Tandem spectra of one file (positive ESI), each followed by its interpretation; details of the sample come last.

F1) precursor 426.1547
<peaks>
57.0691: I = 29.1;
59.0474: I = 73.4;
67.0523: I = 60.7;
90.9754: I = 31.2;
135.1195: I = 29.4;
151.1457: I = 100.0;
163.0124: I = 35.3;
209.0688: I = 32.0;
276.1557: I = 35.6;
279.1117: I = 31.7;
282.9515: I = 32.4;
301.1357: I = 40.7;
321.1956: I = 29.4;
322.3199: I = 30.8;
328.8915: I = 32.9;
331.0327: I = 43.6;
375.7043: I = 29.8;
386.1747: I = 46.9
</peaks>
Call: Fragments with one fitting formula: 57.0691 C4H9+. Elutes at 13.4 min.

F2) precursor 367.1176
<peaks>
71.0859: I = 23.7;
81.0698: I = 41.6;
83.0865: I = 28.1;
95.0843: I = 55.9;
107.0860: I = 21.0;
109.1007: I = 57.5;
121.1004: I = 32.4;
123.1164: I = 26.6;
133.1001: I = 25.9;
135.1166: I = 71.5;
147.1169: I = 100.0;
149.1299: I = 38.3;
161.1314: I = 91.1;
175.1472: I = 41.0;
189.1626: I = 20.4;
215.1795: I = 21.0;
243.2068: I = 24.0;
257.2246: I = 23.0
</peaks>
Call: Tentative formulas, best first: C21H19O6+ 0.64; C22H23OS2+ 0.11. Assuming C21H19O6+: main product ions: 133.1001 C10H13+, 121.1004 C9H13+, 107.0860 C8H11+, 95.0843 C7H11+, 81.0698 C6H9+, 71.0859 C5H11+. Elutes at 13.5 min.

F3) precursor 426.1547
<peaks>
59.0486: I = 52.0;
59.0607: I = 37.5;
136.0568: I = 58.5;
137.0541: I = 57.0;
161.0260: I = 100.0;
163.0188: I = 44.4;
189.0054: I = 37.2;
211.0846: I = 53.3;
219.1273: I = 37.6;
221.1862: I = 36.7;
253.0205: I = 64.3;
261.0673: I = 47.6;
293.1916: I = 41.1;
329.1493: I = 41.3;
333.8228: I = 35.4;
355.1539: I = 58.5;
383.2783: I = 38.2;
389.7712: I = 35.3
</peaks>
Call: Fragments with one fitting formula: 59.0607 C2H7N2+, 59.0486 C3H7O+. Elutes at 13.6 min.

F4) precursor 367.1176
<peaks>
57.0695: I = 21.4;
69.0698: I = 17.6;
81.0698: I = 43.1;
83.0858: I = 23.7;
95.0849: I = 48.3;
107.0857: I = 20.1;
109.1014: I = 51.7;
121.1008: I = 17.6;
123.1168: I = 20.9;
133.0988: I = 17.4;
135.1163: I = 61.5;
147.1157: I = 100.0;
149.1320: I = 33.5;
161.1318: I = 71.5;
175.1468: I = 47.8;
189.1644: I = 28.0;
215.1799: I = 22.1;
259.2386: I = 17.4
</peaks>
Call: Tentative formulas, best first: C21H19O6+ 0.66; C22H23OS2+ 0.18. Assuming C21H19O6+: assigned ions: 121.1008 C9H13+, 107.0857 C8H11+, 95.0849 C7H11+, 83.0858 C6H11+, 81.0698 C6H9+, 69.0698 C5H9+, 57.0695 C4H9+. Elutes at 13.6 min.

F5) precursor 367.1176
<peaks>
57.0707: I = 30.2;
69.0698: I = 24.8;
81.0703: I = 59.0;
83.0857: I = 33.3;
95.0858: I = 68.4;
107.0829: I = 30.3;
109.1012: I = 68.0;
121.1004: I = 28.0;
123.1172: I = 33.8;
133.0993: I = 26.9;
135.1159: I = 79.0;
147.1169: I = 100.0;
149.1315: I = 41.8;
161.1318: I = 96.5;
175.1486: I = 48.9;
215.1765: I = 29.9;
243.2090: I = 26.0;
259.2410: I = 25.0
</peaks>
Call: Fragments with one fitting formula: 161.1318 C12H17+, 149.1315 C11H17+, 147.1169 C11H15+, 135.1159 C10H15+, 123.1172 C9H15+, 121.1004 C9H13+, 109.1012 C8H13+, 95.0858 C7H11+, 83.0857 C6H11+, 81.0703 C6H9+, 69.0698 C5H9+, 57.0707 C4H9+. Elutes at 13.6 min.

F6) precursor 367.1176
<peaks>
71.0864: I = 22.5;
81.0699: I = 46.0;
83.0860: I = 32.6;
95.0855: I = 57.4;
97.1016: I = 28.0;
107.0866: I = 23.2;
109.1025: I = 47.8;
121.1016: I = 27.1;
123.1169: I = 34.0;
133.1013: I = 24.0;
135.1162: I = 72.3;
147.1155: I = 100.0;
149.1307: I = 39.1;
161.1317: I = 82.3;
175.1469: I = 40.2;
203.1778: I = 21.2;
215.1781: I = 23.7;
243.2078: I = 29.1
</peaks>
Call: Tentative formulas, best first: C21H19O6+ 0.62. Assuming C21H19O6+: peaks explained: 133.1013 C10H13+, 121.1016 C9H13+, 95.0855 C7H11+, 83.0860 C6H11+, 81.0699 C6H9+. Elutes at 13.7 min.

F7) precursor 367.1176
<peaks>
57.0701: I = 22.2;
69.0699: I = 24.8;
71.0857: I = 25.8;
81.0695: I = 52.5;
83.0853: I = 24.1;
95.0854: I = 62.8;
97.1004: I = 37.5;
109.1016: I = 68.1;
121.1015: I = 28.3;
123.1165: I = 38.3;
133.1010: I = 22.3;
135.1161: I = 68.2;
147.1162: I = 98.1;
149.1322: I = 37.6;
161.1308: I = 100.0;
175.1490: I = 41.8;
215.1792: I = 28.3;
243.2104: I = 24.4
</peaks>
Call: Fragments with one fitting formula: 149.1322 C11H17+, 147.1162 C11H15+, 135.1161 C10H15+, 133.1010 C10H13+, 123.1165 C9H15+, 121.1015 C9H13+, 109.1016 C8H13+, 97.1004 C7H13+, 95.0854 C7H11+, 83.0853 C6H11+, 81.0695 C6H9+, 71.0857 C5H11+, 69.0699 C5H9+, 57.0701 C4H9+. Elutes at 13.8 min.

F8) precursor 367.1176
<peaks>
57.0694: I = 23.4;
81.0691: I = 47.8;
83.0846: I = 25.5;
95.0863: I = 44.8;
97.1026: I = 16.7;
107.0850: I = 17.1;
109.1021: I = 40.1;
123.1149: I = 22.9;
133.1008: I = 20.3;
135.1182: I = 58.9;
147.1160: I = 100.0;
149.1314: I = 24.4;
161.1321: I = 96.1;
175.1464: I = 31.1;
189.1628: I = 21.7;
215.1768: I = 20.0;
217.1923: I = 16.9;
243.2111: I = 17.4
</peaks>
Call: Fragments with one fitting formula: 161.1321 C12H17+, 149.1314 C11H17+, 147.1160 C11H15+, 133.1008 C10H13+, 107.0850 C8H11+, 83.0846 C6H11+, 81.0691 C6H9+, 57.0694 C4H9+. Elutes at 13.8 min.

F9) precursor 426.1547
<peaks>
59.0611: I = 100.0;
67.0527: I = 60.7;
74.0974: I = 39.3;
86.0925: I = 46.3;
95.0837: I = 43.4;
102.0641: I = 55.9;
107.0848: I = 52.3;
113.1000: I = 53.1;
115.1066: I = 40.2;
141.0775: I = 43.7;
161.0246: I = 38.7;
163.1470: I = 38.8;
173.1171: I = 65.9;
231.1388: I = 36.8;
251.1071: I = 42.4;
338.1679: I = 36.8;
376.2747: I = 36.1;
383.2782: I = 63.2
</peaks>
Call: Fragments with one fitting formula: 173.1171 C9H17O3+, 163.1470 C12H19+, 107.0848 C8H11+, 59.0611 C2H7N2+. Elutes at 13.9 min.

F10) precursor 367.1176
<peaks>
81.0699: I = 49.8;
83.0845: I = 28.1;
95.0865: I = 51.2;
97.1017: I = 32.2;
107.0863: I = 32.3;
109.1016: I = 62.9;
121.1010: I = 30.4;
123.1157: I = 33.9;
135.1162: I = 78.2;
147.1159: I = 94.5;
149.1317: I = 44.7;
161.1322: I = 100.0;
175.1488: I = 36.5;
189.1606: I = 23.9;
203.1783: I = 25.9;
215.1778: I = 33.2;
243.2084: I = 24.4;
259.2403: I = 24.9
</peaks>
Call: Fragments with one fitting formula: 161.1322 C12H17+, 149.1317 C11H17+, 147.1159 C11H15+, 135.1162 C10H15+, 123.1157 C9H15+, 121.1010 C9H13+, 109.1016 C8H13+, 97.1017 C7H13+, 83.0845 C6H11+, 81.0699 C6H9+. Elutes at 13.9 min.

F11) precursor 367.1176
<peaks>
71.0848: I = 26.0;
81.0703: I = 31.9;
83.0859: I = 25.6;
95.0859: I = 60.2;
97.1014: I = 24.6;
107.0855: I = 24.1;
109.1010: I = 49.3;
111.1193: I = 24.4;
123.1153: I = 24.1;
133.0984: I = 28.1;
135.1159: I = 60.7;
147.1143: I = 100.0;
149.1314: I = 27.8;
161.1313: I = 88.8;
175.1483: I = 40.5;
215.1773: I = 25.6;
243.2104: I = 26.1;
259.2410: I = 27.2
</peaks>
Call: Fragments with one fitting formula: 161.1313 C12H17+, 149.1314 C11H17+, 135.1159 C10H15+, 109.1010 C8H13+, 107.0855 C8H11+, 97.1014 C7H13+, 95.0859 C7H11+, 83.0859 C6H11+, 81.0703 C6H9+, 71.0848 C5H11+. Elutes at 13.9 min.

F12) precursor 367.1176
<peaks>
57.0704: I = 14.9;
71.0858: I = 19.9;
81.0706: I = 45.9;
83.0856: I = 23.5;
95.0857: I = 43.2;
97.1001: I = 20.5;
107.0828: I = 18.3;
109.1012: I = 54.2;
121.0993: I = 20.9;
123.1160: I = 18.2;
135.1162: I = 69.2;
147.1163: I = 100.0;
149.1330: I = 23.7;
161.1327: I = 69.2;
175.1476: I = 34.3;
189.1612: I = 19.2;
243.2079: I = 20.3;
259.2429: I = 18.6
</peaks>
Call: Fragments with one fitting formula: 161.1327 C12H17+, 149.1330 C11H17+, 147.1163 C11H15+, 135.1162 C10H15+, 123.1160 C9H15+, 109.1012 C8H13+, 97.1001 C7H13+, 95.0857 C7H11+, 83.0856 C6H11+, 81.0706 C6H9+, 71.0858 C5H11+, 57.0704 C4H9+. Elutes at 14.0 min.

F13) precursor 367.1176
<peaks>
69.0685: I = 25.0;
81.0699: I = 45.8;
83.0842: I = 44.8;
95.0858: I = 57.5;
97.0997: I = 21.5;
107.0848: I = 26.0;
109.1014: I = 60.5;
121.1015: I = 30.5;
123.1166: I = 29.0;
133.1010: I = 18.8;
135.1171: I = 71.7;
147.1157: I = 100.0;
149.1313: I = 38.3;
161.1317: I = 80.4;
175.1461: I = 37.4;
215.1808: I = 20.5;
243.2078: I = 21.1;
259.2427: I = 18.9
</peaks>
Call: Tentative formulas, best first: C21H19O6+ 0.63. Top candidate: [M+H]+ of C21H18O6. Assuming C21H19O6+: peaks explained: 133.1010 C10H13+, 121.1015 C9H13+, 107.0848 C8H11+, 95.0858 C7H11+, 81.0699 C6H9+. Elutes at 14.1 min.

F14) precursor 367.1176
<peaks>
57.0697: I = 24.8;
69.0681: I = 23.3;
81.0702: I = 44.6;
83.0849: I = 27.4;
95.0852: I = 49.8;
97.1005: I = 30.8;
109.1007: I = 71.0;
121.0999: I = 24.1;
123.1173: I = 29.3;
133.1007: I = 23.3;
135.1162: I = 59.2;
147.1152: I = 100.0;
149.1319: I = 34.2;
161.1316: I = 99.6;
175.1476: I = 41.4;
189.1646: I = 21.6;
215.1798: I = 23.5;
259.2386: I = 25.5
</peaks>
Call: Fragments with one fitting formula: 161.1316 C12H17+, 149.1319 C11H17+, 135.1162 C10H15+, 133.1007 C10H13+, 123.1173 C9H15+, 109.1007 C8H13+, 97.1005 C7H13+, 95.0852 C7H11+, 83.0849 C6H11+, 81.0702 C6H9+, 57.0697 C4H9+. Elutes at 14.1 min.

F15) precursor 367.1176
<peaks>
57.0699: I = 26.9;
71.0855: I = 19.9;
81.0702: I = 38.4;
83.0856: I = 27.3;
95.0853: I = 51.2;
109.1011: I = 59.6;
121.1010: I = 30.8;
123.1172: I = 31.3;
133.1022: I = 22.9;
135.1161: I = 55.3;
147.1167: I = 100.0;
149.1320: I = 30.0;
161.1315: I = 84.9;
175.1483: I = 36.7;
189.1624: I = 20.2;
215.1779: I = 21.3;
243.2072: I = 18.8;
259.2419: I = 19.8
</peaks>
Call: Tentative formulas, best first: C21H19O6+ 0.66; C22H23OS2+ 0.15. Assuming C21H19O6+: fragment formulas: 121.1010 C9H13+, 95.0853 C7H11+, 83.0856 C6H11+, 81.0702 C6H9+, 71.0855 C5H11+, 57.0699 C4H9+. Elutes at 14.2 min.

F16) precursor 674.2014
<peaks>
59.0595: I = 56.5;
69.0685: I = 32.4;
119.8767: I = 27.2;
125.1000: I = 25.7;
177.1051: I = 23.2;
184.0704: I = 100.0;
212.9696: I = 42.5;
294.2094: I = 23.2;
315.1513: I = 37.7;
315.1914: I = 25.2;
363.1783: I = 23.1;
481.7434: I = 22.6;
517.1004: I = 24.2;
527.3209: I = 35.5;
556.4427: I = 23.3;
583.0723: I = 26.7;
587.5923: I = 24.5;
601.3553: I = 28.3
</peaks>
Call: Fragments with one fitting formula: 59.0595 C2H7N2+. Elutes at 14.2 min.

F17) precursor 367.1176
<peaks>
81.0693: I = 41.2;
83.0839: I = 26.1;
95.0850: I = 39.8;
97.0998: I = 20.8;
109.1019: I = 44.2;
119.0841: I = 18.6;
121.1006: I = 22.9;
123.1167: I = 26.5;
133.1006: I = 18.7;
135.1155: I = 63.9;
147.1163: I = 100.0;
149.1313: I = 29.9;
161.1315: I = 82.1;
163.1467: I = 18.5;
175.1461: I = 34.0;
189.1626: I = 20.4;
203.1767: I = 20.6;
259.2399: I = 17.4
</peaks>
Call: Tentative formulas, best first: C21H19O6+ 0.63; C22H23OS2+ 0.14. Assuming C21H19O6+: main product ions: 133.1006 C10H13+, 121.1006 C9H13+, 95.0850 C7H11+, 81.0693 C6H9+. Elutes at 14.2 min.

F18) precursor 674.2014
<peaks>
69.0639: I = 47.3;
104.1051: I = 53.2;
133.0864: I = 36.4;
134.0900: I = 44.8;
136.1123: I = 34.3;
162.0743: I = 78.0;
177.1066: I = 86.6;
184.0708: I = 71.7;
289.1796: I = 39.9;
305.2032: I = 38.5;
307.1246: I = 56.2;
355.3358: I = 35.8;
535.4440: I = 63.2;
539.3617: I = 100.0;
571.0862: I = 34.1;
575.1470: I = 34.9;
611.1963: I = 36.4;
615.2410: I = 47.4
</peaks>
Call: Fragments with one fitting formula: 136.1123 C9H14N+, 133.0864 C6H13O3+. Elutes at 14.3 min.

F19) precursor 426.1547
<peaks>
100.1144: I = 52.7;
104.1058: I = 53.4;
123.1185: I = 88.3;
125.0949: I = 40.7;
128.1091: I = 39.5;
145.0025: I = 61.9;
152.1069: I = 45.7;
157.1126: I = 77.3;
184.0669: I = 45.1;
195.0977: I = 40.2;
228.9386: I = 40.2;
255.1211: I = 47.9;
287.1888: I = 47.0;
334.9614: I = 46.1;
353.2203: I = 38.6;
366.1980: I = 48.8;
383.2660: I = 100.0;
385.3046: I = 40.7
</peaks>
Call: Fragments with one fitting formula: 152.1069 C9H14NO+, 104.1058 C5H14NO+. Elutes at 14.3 min.

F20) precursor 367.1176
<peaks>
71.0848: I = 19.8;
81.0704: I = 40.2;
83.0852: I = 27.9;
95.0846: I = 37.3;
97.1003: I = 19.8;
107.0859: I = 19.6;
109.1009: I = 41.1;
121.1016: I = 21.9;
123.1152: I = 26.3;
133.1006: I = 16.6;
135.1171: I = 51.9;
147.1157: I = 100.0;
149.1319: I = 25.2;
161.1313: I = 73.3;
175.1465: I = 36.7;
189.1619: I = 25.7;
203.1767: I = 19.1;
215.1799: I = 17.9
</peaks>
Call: Tentative formulas, best first: C21H19O6+ 0.63. Assuming C21H19O6+: fragments: 133.1006 C10H13+, 121.1016 C9H13+, 107.0859 C8H11+, 95.0846 C7H11+, 83.0852 C6H11+, 81.0704 C6H9+, 71.0848 C5H11+. Elutes at 14.3 min.

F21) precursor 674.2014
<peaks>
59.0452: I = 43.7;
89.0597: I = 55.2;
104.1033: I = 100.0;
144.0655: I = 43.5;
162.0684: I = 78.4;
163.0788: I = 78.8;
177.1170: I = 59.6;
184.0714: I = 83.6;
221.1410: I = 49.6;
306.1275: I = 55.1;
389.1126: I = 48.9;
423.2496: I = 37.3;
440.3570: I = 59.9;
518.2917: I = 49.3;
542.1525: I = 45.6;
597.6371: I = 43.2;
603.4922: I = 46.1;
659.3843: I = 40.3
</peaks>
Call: Fragments with one fitting formula: 144.0655 C6H10NO3+, 89.0597 C4H9O2+. Elutes at 14.3 min.

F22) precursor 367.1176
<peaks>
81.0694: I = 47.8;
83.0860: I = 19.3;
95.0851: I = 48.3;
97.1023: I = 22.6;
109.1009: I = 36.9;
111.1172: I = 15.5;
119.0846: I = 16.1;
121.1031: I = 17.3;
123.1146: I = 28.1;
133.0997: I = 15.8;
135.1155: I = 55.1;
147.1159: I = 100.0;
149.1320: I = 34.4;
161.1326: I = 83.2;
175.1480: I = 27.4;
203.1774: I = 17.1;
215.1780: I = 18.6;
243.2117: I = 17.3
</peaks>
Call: Tentative formulas, best first: C21H19O6+ 0.63; C22H23OS2+ 0.14. Assuming C21H19O6+: fragment formulas: 119.0846 C9H11+, 95.0851 C7H11+, 83.0860 C6H11+, 81.0694 C6H9+. Elutes at 14.3 min.

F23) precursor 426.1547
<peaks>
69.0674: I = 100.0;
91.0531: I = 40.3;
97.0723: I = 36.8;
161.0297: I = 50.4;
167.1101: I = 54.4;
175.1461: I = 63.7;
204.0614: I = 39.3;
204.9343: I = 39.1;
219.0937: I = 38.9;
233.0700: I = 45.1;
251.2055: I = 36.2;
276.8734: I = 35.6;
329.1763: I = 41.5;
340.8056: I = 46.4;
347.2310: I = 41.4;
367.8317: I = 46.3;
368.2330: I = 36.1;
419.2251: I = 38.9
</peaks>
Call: Fragments with one fitting formula: 91.0531 C7H7+. Elutes at 14.4 min.

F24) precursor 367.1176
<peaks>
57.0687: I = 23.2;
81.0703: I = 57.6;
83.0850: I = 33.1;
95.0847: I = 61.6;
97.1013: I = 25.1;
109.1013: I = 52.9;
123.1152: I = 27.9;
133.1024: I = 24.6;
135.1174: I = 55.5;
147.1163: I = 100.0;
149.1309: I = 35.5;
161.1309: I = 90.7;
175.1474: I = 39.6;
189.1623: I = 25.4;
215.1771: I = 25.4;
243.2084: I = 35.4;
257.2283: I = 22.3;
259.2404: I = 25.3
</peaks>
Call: Fragments with one fitting formula: 147.1163 C11H15+, 135.1174 C10H15+, 109.1013 C8H13+, 97.1013 C7H13+, 95.0847 C7H11+, 83.0850 C6H11+, 81.0703 C6H9+. Elutes at 14.4 min.

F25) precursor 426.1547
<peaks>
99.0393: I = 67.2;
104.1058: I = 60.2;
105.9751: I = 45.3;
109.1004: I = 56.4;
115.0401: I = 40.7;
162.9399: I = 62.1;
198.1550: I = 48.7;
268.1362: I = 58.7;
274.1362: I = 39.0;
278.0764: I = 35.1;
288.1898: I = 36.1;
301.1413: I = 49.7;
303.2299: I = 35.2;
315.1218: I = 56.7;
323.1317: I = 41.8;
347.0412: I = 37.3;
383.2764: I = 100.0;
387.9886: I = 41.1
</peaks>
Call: Fragments with one fitting formula: 109.1004 C8H13+, 104.1058 C5H14NO+. Elutes at 14.4 min.

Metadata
Organism: Homo sapiens
MS platform: 6520 Quadrupole Time-of-Flight LC/MS
Study design: In vitro metabolism of curcumin by human liver microsomes, analysed by LC-MS to detect curcumin metabolites.
Preparation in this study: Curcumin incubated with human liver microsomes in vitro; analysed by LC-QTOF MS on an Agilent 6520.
Material: human liver microsomes
Treatment: curcumin
Setting: in vitro incubation
Study: curcumin metabolite by human liver microsomes in vitro
Tags: curcumin, metabolite
MassIVE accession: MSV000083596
